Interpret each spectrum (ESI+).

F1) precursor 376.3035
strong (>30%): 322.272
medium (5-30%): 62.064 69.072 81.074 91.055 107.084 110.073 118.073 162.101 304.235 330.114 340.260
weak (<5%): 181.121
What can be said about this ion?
Losses from the precursor: 3 H2O to 322.272. Small ions: 91.055 C7H7+. Formula: undetermined. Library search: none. Observed at 18.8 min.

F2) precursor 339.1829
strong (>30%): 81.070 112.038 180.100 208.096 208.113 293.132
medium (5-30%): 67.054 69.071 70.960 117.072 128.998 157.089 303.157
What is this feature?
Small ions: 81.070 C6H9+, 67.054 C5H7+. Formula: undetermined. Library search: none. Observed at 18.8 min.

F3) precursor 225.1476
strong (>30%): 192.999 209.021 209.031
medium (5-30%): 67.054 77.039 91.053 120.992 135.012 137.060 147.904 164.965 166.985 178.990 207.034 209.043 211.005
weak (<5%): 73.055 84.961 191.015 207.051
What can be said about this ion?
Small ions: 77.039 C6H5+, 67.054 C5H7+. Formula: undetermined. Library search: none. Observed at 18.8 min.

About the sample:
Source given for the study: vinegar
MS platform: Agilent 5977B,  TripleTOF5600
Material: commercial vinegar
Data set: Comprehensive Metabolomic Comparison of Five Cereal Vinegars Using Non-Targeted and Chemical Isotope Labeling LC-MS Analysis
